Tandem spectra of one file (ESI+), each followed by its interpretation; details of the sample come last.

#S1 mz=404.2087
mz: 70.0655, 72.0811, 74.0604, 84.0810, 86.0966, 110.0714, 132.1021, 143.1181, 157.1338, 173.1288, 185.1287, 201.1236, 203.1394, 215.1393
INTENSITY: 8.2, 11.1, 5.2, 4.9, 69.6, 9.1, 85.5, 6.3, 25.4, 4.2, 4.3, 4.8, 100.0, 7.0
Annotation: By mass alone: 86.0966 C5H12N+, 74.0604 C3H8NO+, 72.0811 C4H10N+, 70.0655 C4H8N+. No confident formula. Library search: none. RT 37 s.

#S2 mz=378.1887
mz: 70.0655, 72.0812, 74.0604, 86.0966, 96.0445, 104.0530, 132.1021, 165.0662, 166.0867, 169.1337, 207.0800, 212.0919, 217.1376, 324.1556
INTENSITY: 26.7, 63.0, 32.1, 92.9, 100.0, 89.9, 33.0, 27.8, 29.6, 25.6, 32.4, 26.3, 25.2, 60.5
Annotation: Neutral losses: 3 H2O to 324.1556. By mass alone: 86.0966 C5H12N+, 74.0604 C3H8NO+, 72.0812 C4H10N+, 70.0655 C4H8N+. No confident formula. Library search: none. RT 49 s.

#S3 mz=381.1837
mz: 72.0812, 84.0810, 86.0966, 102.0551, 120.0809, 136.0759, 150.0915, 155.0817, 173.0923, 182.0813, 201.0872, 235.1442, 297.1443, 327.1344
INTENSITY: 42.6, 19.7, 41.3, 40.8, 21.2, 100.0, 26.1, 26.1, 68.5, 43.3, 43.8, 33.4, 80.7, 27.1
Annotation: By mass alone: 102.0551 C4H8NO2+, 86.0966 C5H12N+, 84.0810 C5H10N+, 72.0812 C4H10N+. Tentative formulas, best first: C19H29N2O4S+ (score 0.21, explains 95%). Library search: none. RT 40 s.

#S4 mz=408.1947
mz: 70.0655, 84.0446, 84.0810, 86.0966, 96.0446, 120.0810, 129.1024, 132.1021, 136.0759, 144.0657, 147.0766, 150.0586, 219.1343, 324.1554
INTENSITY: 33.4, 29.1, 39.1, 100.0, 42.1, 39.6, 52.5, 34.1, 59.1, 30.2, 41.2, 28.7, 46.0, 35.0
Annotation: Ion formula probably C16H30N3O9+. This scan alone may not settle the call. (p = 0.66). RT 35 s.
Peak formulas, by exact mass: m/z 70.0655 C4H8N+; m/z 84.0446 C4H6NO+; m/z 84.0810 C5H10N+; m/z 86.0966 C5H12N+; m/z 96.0446 C5H6NO+; m/z 132.1021 C6H14NO2+; m/z 136.0759 C8H10NO+; m/z 144.0657 C6H10NO3+; m/z 147.0766 C5H11N2O3+; m/z 219.1343 C9H19N2O4+ (loss of C7H11NO5); m/z 324.1554 C15H22N3O5+ (loss of CH8O4)

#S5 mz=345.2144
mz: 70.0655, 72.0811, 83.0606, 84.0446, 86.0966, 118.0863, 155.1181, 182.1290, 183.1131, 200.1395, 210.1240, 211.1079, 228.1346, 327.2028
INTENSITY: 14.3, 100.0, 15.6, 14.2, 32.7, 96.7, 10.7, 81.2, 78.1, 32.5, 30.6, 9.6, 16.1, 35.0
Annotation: Tentatively Gln-Val-Val, CC(C)C(NC(=O)C(NC(=O)C(N)CCC(N)=O)C(C)C)C(=O)O or a related isomer (C15H28N4O5, [M+H]+). (p = 0.51). RT 48 s.
Peak formulas, by exact mass: m/z 70.0655 C4H8N+; m/z 72.0811 C4H10N+; m/z 83.0606 C4H7N2+; m/z 84.0446 C4H6NO+; m/z 86.0966 C5H12N+; m/z 118.0863 C5H12NO2+; m/z 155.1181 C8H15N2O+ (loss of C7H14N2O4); m/z 182.1290 C9H16N3O+ (loss of C6H13NO4); m/z 183.1131 C9H15N2O2+ (loss of C6H14N2O3); m/z 200.1395 C9H18N3O2+ (loss of C6H11NO3); m/z 210.1240 C10H16N3O2+ (loss of C5H13NO3); m/z 211.1079 C10H15N2O3+ (loss of C5H14N2O2); m/z 228.1346 C10H18N3O3+ (loss of C5H11NO2); m/z 327.2028 C15H27N4O4+ (loss of H2O)
Structure candidates for C15H28N4O5 [M+H]+, most likely first: Gln-Val-Val, CC(C)C(NC(=O)C(NC(=O)C(N)CCC(N)=O)C(C)C)C(=O)O (39%); other (61%)

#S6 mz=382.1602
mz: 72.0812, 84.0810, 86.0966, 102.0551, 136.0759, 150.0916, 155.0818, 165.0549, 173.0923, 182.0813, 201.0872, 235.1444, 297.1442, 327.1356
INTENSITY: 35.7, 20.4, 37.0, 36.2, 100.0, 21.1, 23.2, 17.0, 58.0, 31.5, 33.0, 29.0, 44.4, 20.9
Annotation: Tentatively Ala-Glu-Tyr, CC(N)C(=O)NC(CCC(=O)O)C(=O)NC(Cc1ccc(O)cc1)C(=O)O or a related isomer (C17H23N3O7, [M+H]+). (p = 0.51). RT 40 s.
Peak formulas, by exact mass: m/z 72.0812 C4H10N+; m/z 84.0810 C5H10N+; m/z 86.0966 C5H12N+; m/z 102.0551 C4H8NO2+; m/z 136.0759 C8H10NO+; m/z 150.0916 C9H12NO+; m/z 155.0818 C7H11N2O2+; m/z 165.0549 C9H9O3+; m/z 173.0923 C7H13N2O3+; m/z 182.0813 C9H12NO3+; m/z 201.0872 C8H13N2O4+ (loss of C9H11NO3); m/z 235.1444 C13H19N2O2+ (loss of C4H5NO5); m/z 297.1442 C14H21N2O5+ (loss of C3H3NO2)
Structure candidates for C17H23N3O7 [M+H]+, most likely first: Ala-Glu-Tyr, CC(N)C(=O)NC(CCC(=O)O)C(=O)NC(Cc1ccc(O)cc1)C(=O)O (11%); other (89%)

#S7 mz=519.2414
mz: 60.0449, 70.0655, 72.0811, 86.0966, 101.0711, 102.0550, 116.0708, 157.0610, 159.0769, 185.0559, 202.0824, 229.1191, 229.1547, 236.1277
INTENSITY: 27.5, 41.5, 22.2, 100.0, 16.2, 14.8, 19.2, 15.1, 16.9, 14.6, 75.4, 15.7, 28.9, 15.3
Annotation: Ion formula probably C20H35N6O10+. This spectrum alone may not be enough to confirm it. (p = 0.54). RT 47 s.
Peak formulas, by exact mass: m/z 60.0449 C2H6NO+; m/z 70.0655 C4H8N+; m/z 72.0811 C4H10N+; m/z 86.0966 C5H12N+; m/z 101.0711 C4H9N2O+; m/z 102.0550 C4H8NO2+; m/z 116.0708 C5H10NO2+; m/z 157.0610 C6H9N2O3+; m/z 159.0769 C6H11N2O3+; m/z 185.0559 C7H9N2O4+; m/z 202.0824 C7H12N3O4+; m/z 229.1547 C11H21N2O3+; m/z 236.1277 C13H18NO3+

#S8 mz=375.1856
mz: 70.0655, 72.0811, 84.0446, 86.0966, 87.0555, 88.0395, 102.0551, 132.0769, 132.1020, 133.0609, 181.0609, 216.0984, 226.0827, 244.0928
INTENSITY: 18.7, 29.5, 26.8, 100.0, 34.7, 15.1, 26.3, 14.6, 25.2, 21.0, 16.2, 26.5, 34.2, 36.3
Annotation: Ion formula probably C15H27N4O7+. This scan alone may not settle the call. (p = 0.65). RT 44 s.
Peak formulas, by exact mass: m/z 70.0655 C4H8N+; m/z 72.0811 C4H10N+; m/z 84.0446 C4H6NO+; m/z 86.0966 C5H12N+; m/z 87.0555 C3H7N2O+; m/z 88.0395 C3H6NO2+; m/z 102.0551 C4H8NO2+; m/z 132.0769 C4H10N3O2+; m/z 132.1020 C6H14NO2+; m/z 133.0609 C4H9N2O3+; m/z 181.0609 C8H9N2O3+ (loss of C7H18N2O4); m/z 216.0984 C8H14N3O4+ (loss of C7H13NO3); m/z 226.0827 C9H12N3O4+ (loss of C6H15NO3); m/z 244.0928 C9H14N3O5+ (loss of C6H13NO2)

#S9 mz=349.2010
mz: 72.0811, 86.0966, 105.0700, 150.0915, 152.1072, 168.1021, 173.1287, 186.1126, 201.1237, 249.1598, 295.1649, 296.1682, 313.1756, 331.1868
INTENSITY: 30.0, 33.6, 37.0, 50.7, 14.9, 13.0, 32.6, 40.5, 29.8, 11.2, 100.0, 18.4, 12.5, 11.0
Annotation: By mass alone: 105.0700 C8H9+, 86.0966 C5H12N+, 72.0811 C4H10N+. No confident formula. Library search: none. RT 34 s.

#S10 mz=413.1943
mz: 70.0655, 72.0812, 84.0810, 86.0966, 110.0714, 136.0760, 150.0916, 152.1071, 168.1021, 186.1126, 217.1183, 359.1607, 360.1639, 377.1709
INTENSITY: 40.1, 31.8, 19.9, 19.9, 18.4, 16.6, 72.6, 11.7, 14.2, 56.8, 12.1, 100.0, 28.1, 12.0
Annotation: By mass alone: 86.0966 C5H12N+, 84.0810 C5H10N+, 72.0812 C4H10N+, 70.0655 C4H8N+. Tentative formulas, best first: C19H29N2O8+ (score 0.12, explains 92%). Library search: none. RT 43 s.

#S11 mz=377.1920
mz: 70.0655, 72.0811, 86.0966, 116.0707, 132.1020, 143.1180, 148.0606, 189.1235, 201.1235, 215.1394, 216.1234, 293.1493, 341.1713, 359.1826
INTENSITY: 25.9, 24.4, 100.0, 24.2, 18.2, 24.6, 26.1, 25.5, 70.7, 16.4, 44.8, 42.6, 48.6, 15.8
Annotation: Ion formula probably C16H29N2O8+. (p = 0.50). RT 37 s.
Peak formulas, by exact mass: m/z 70.0655 C4H8N+; m/z 72.0811 C4H10N+; m/z 86.0966 C5H12N+; m/z 116.0707 C5H10NO2+; m/z 132.1020 C6H14NO2+; m/z 143.1180 C7H15N2O+; m/z 148.0606 C5H10NO4+; m/z 189.1235 C8H17N2O3+ (loss of C8H12O5); m/z 201.1235 C9H17N2O3+ (loss of C7H12O5); m/z 215.1394 C10H19N2O3+ (loss of C6H10O5); m/z 216.1234 C10H18NO4+ (loss of C6H11NO4); m/z 293.1493 C15H21N2O4+ (loss of CH8O4); m/z 341.1713 C16H25N2O6+ (loss of 2 H2O); m/z 359.1826 C16H27N2O7+ (loss of H2O)

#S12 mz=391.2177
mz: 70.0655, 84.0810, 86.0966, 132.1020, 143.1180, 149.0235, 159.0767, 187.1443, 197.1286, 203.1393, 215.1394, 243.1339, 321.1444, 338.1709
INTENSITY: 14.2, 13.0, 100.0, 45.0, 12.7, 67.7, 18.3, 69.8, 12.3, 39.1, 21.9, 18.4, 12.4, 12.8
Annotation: By mass alone: 86.0966 C5H12N+, 84.0810 C5H10N+, 70.0655 C4H8N+. No confident formula. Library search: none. RT 41 s.

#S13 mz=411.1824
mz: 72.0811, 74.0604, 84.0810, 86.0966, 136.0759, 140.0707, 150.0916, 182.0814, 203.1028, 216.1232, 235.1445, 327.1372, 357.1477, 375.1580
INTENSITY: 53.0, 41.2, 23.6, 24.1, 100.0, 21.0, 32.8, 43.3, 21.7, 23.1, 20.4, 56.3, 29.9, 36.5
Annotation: By mass alone: 86.0966 C5H12N+, 84.0810 C5H10N+, 74.0604 C3H8NO+, 72.0811 C4H10N+. No confident formula. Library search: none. RT 36 s.

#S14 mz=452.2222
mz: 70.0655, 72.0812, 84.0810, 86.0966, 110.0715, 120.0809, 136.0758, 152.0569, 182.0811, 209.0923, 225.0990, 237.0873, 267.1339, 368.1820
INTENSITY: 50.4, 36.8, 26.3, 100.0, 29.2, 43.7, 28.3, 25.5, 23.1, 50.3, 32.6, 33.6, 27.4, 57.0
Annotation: By mass alone: 86.0966 C5H12N+, 84.0810 C5H10N+, 72.0812 C4H10N+, 70.0655 C4H8N+. Tentative formulas, best first: C22H34N3O5S+ (score 0.11, explains 96%). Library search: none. RT 45 s.

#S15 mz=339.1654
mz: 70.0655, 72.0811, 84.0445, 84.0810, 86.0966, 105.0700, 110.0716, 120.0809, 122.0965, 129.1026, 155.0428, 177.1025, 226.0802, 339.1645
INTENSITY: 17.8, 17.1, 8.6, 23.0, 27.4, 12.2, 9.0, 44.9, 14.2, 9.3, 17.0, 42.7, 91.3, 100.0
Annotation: C13H24N4NaO5+; most likely C13H24N4O5 as [M+Na]+. No structure assigned. (p = 0.74). RT 46 s.
Peak formulas, by exact mass: m/z 70.0655 C4H8N+; m/z 72.0811 C4H10N+; m/z 84.0445 C4H6NO+; m/z 84.0810 C5H10N+; m/z 86.0966 C5H12N+; m/z 105.0700 C8H9+; m/z 110.0716 C5H8N3+; m/z 122.0965 C8H12N+; m/z 155.0428 C4H8N2NaO3+ (loss of C9H16N2O2); m/z 177.1025 C10H13N2O+ (loss of C3H11N2NaO4); m/z 226.0802 C7H13N3NaO4+ (loss of C6H11NO); m/z 339.1645 C13H24N4NaO5+ precursor

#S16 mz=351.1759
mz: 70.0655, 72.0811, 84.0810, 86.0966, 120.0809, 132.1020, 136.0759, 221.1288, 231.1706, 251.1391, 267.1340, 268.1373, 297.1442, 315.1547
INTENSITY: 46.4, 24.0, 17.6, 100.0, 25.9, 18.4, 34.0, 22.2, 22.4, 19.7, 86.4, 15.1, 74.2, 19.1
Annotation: C14H27N2O8+; most likely C14H26N2O8 as [M+H]+. No structure assigned. Likely class: Carboxylic acids and derivatives. (p = 0.87). RT 45 s.
Peak formulas, by exact mass: m/z 70.0655 C4H8N+; m/z 72.0811 C4H10N+; m/z 84.0810 C5H10N+; m/z 86.0966 C5H12N+; m/z 132.1020 C6H14NO2+; m/z 136.0759 C8H10NO+; m/z 221.1288 C12H17N2O2+ (loss of C2H10O6); m/z 231.1706 C11H23N2O3+ (loss of C3H4O5); m/z 251.1391 C13H19N2O3+ (loss of CH8O5); m/z 267.1340 C13H19N2O4+ (loss of CH8O4); m/z 297.1442 C14H21N2O5+ (loss of 3 H2O); m/z 315.1547 C14H23N2O6+ (loss of 2 H2O)
Structure candidates for C14H26N2O8 [M+H]+, most likely first: CC(C)CC(NC(=O)CNCC(=O)C(O)C(O)C(O)CO)C(=O)O (in silico) (10%); CCC(C)C(NC(=O)CNCC(=O)C(O)C(O)C(O)CO)C(=O)O (in silico) (3%); other (87%)

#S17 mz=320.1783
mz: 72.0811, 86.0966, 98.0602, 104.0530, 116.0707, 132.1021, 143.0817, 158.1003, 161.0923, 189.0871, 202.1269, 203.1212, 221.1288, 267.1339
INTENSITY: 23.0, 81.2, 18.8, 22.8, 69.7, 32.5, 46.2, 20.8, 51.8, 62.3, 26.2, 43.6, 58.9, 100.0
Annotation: By mass alone: 116.0707 C5H10NO2+, 86.0966 C5H12N+, 72.0811 C4H10N+. No confident formula. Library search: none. RT 41 s.

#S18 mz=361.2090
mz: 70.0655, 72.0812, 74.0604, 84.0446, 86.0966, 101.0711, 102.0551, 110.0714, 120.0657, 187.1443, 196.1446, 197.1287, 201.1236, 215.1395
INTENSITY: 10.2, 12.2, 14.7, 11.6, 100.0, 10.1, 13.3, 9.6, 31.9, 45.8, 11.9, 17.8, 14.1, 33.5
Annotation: Tentatively Leu-Gln-Thr, CC(C)CC(N)C(=O)NC(CCC(N)=O)C(=O)NC(C(=O)O)C(C)O or a related isomer (C15H28N4O6, [M+H]+). (p = 0.52). RT 33 s.
Peak formulas, by exact mass: m/z 70.0655 C4H8N+; m/z 72.0812 C4H10N+; m/z 74.0604 C3H8NO+; m/z 84.0446 C4H6NO+; m/z 86.0966 C5H12N+; m/z 101.0711 C4H9N2O+; m/z 102.0551 C4H8NO2+; m/z 110.0714 C5H8N3+; m/z 187.1443 C9H19N2O2+ (loss of C6H10N2O4); m/z 196.1446 C10H18N3O+ (loss of C5H11NO5); m/z 197.1287 C10H17N2O2+ (loss of C5H12N2O4); m/z 201.1236 C9H17N2O3+ (loss of C6H12N2O3); m/z 215.1395 C10H19N2O3+ (loss of C5H10N2O3)
Structure candidates for C15H28N4O6 [M+H]+, most likely first: Leu-Gln-Thr, CC(C)CC(N)C(=O)NC(CCC(N)=O)C(=O)NC(C(=O)O)C(C)O (33%); Leu-Thr-Gln, CC(C)CC(N)C(=O)NC(C(=O)NC(CCC(N)=O)C(=O)O)C(C)O (5%); Ile-Gln-Thr, CCC(C)C(N)C(=O)NC(CCC(N)=O)C(=O)NC(C(=O)O)C(C)O (5%); other (57%)

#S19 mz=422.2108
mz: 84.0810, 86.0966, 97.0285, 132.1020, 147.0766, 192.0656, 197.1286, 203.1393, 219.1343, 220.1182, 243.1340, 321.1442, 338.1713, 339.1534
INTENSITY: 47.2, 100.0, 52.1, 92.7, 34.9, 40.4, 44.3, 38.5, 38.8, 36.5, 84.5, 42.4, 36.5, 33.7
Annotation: By mass alone: 147.0766 C5H11N2O3+, 86.0966 C5H12N+, 84.0810 C5H10N+. No confident formula. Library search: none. RT 36 s.

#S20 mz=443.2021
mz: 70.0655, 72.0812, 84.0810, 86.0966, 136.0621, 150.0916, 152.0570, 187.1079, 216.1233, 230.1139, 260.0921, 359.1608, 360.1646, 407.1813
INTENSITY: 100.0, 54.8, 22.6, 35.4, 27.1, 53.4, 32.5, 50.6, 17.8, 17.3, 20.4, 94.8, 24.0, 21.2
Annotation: Neutral losses: 2 H2O to 407.1813. By mass alone: 86.0966 C5H12N+, 84.0810 C5H10N+, 72.0812 C4H10N+, 70.0655 C4H8N+. No confident formula. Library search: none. RT 42 s.

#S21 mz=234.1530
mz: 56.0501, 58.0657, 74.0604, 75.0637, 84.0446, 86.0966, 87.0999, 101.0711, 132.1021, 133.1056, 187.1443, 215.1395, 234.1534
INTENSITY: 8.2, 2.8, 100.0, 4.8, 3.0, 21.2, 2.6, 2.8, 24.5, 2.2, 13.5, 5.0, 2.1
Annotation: Tentatively Ile-Thr, CCC(C)C(N)C(=O)NC(C(=O)O)C(C)O or a related isomer (C10H20N2O4, [M+H]+). Likely class: Carboxylic acids and derivatives. What was isolated is the M+1 isotope of that ion. (p = 0.50). RT 42 s.

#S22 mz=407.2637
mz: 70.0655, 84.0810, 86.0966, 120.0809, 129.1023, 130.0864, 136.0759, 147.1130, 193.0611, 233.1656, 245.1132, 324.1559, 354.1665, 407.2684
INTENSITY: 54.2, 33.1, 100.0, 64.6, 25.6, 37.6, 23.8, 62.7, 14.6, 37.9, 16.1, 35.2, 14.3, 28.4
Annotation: Tentatively FIK, CCC(C)C(NC(=O)C(N)Cc1ccccc1)C(=O)NC(CCCCN)C(=O)O or a related isomer (C21H34N4O4, [M+H]+). Likely class: Polypeptides. (p = 0.52). RT 46 s.
Peak formulas, by exact mass: m/z 70.0655 C4H8N+; m/z 84.0810 C5H10N+; m/z 86.0966 C5H12N+; m/z 130.0864 C6H12NO2+; m/z 136.0759 C8H10NO+; m/z 147.1130 C6H15N2O2+; m/z 193.0611 C9H9N2O3+; m/z 233.1656 C14H21N2O+ (loss of C7H14N2O3); m/z 407.2684 C21H35N4O4+ precursor
Structure candidates for C21H34N4O4 [M+H]+, most likely first: phenylalanylleucyllysine, CC(C)CC(NC(=O)C(N)Cc1ccccc1)C(=O)NC(CCCCN)C(=O)O (19%); FIK, CCC(C)C(NC(=O)C(N)Cc1ccccc1)C(=O)NC(CCCCN)C(=O)O (13%); leucylphenylalanyllysine, CC(C)CC(N)C(=O)NC(Cc1ccccc1)C(=O)NC(CCCCN)C(=O)O (3%); other (65%)

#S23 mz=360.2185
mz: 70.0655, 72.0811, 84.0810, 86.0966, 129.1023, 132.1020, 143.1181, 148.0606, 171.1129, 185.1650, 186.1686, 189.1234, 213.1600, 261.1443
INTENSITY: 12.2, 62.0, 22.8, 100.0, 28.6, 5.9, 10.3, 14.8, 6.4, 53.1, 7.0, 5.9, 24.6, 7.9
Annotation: Ion formula probably C21H30NO4+. This spectrum alone may not be enough to confirm it. (p = 0.56). RT 47 s.
Peak formulas, by exact mass: m/z 70.0655 C4H8N+; m/z 72.0811 C4H10N+; m/z 84.0810 C5H10N+; m/z 86.0966 C5H12N+; m/z 132.1020 C6H14NO2+; m/z 148.0606 C5H10NO4+

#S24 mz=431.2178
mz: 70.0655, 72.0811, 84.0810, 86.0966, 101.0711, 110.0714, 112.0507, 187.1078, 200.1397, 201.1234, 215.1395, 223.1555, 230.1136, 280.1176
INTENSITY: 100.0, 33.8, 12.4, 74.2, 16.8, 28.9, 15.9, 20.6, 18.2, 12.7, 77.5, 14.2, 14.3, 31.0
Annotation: By mass alone: 101.0711 C4H9N2O+, 86.0966 C5H12N+, 84.0810 C5H10N+, 72.0811 C4H10N+, 70.0655 C4H8N+. No confident formula. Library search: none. RT 46 s.

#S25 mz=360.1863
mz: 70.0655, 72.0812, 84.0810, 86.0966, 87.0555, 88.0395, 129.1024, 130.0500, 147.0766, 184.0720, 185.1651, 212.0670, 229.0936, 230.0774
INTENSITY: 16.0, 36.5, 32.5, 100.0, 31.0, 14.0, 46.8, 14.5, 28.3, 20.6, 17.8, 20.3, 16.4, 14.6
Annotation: Ion formula probably C14H26N5O6+. This scan alone may not settle the call. (p = 0.70). RT 36 s.
Peak formulas, by exact mass: m/z 70.0655 C4H8N+; m/z 72.0812 C4H10N+; m/z 84.0810 C5H10N+; m/z 86.0966 C5H12N+; m/z 87.0555 C3H7N2O+; m/z 88.0395 C3H6NO2+; m/z 130.0500 C5H8NO3+; m/z 147.0766 C5H11N2O3+; m/z 184.0720 C7H10N3O3+ (loss of C7H16N2O3); m/z 185.1651 C10H21N2O+ (loss of C4H5N3O5); m/z 212.0670 C8H10N3O4+ (loss of C6H16N2O2); m/z 229.0936 C8H13N4O4+ (loss of C6H13NO2); m/z 230.0774 C8H12N3O5+ (loss of C6H14N2O)
Structure candidates for C14H25N5O6 [M+H]+, most likely first: Asn-Asn-Ile, CCC(C)C(NC(=O)C(CC(N)=O)NC(=O)C(N)CC(N)=O)C(=O)O (15%); Asn-Asn-Leu, CC(C)CC(NC(=O)C(CC(N)=O)NC(=O)C(N)CC(N)=O)C(=O)O (5%); other (80%)

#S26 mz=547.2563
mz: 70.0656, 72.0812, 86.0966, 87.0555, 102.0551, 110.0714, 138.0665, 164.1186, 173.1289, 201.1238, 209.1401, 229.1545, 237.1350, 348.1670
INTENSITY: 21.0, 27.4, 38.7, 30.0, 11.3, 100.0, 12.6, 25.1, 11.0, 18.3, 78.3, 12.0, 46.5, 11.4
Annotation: By mass alone: 102.0551 C4H8NO2+, 87.0555 C3H7N2O+, 86.0966 C5H12N+, 72.0812 C4H10N+, 70.0656 C4H8N+. No confident formula. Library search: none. RT 49 s.

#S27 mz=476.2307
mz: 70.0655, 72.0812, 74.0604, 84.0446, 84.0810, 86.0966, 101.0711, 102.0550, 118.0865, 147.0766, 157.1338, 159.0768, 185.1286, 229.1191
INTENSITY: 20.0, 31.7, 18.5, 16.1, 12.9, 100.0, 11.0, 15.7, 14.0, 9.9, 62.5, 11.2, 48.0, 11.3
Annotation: By mass alone: 118.0865 C5H12NO2+, 102.0550 C4H8NO2+, 101.0711 C4H9N2O+, 86.0966 C5H12N+, 84.0810 C5H10N+, 84.0446 C4H6NO+, 74.0604 C3H8NO+, 72.0812 C4H10N+, 70.0655 C4H8N+. No confident formula. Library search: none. RT 37 s.

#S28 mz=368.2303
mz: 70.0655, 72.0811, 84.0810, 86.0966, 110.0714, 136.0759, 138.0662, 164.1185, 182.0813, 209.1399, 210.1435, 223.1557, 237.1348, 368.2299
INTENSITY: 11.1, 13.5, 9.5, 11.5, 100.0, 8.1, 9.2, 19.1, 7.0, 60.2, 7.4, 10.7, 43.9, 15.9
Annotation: C17H30N5O4+; most likely C17H29N5O4 as [M+H]+. No structure assigned. (p = 1.00). RT 39 s.
Peak formulas, by exact mass: m/z 70.0655 C4H8N+; m/z 72.0811 C4H10N+; m/z 84.0810 C5H10N+; m/z 86.0966 C5H12N+; m/z 110.0714 C5H8N3+; m/z 136.0759 C8H10NO+; m/z 138.0662 C6H8N3O+; m/z 164.1185 C9H14N3+; m/z 182.0813 C9H12NO3+ (loss of C8H18N4O); m/z 209.1399 C10H17N4O+ (loss of C7H13NO3); m/z 223.1557 C11H19N4O+ (loss of C6H11NO3); m/z 237.1348 C11H17N4O2+ (loss of C6H13NO2); m/z 368.2299 C17H30N5O4+ precursor
Structure candidates for C17H29N5O4 [M+H]+, most likely first: CCC(C)C(NC(=O)C(NC(=O)C(N)Cc1cnc[nH]1)C(C)C)C(=O)O (17%); CC(C)CC(NC(=O)C(NC(=O)C(N)Cc1cnc[nH]1)C(C)C)C(=O)O (6%); other (77%)

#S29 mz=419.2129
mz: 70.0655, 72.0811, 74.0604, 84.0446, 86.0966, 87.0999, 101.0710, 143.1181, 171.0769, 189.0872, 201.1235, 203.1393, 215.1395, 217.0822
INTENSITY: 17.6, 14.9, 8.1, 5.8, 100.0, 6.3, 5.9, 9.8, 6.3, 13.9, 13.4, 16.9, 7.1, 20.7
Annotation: Ion formula probably C17H31N4O8+. (p = 0.78). RT 47 s.
Peak formulas, by exact mass: m/z 70.0655 C4H8N+; m/z 72.0811 C4H10N+; m/z 74.0604 C3H8NO+; m/z 84.0446 C4H6NO+; m/z 86.0966 C5H12N+; m/z 101.0710 C4H9N2O+; m/z 143.1181 C7H15N2O+; m/z 171.0769 C7H11N2O3+; m/z 189.0872 C7H13N2O4+; m/z 201.1235 C9H17N2O3+; m/z 203.1393 C9H19N2O3+; m/z 215.1395 C10H19N2O3+; m/z 217.0822 C8H13N2O5+

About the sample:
Organism: Mus musculus
Acquired on: QExactive
Sample: material: feces; strain: DBA/2J; time: 2 weeks
Study: Mouse Paroxetine administration
Keywords: fecal metabolome, paroxetine, mouse
